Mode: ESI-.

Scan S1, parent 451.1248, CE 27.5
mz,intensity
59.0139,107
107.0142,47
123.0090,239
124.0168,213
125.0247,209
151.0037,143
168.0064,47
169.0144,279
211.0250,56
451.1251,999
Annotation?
[M-H]- of C21H24O11; a weak lead is 6'-O-Galloylsalidroside, O=C(OCC1OC(OCCc2ccc(O)cc2)C(O)C(O)C1O)c1cc(O)c(O)c(O)c1 or something close to it.
Annotated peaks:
  451.1251 = C21H23O11- (precursor)
  211.0250 = C9H7O6-
  169.0144 = C7H5O5-
  168.0064 = C7H4O5-•
  125.0247 = C6H5O3-
  124.0168 = C6H4O3-•
  59.0139 = C2H3O2-
Candidates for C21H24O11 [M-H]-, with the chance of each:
  0.10 6'-O-Galloylsalidroside, O=C(OCC1OC(OCCc2ccc(O)cc2)C(O)C(O)C1O)c1cc(O)c(O)c(O)c1
  0.09 O=C(OCC1OC(Oc2ccc(CCO)cc2)C(O)C(O)C1O)c1cc(O)c(O)c(O)c1
  0.81 something else

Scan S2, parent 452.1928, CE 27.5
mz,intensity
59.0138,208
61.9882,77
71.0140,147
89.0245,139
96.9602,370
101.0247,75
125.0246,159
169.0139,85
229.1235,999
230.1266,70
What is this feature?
Fragments with one fitting formula: 125.0246 C6H5O3-, 101.0247 C4H5O3-, 89.0245 C3H5O3-, 71.0140 C3H3O2-, 59.0138 C2H3O2-.

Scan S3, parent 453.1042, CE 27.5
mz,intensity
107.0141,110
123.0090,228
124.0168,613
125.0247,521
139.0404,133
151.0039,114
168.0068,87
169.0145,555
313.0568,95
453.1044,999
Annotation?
[M-H]- of C20H22O12; a weak lead is COc1cc(O)cc(OC2OC(COC(=O)c3cc(O)c(O)c(O)c3)C(O)C(O)C2O)c1 or something close to it.
Annotated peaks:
  453.1044 = C20H21O12- (precursor)
  313.0568 = C13H13O9-
  169.0145 = C7H5O5-
  168.0068 = C7H4O5-•
  139.0404 = C7H7O3-
  125.0247 = C6H5O3-
  124.0168 = C6H4O3-•

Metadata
Species named by the depositors: Stachyurus yunnanensis
Acquired on: Q Exactive
Project: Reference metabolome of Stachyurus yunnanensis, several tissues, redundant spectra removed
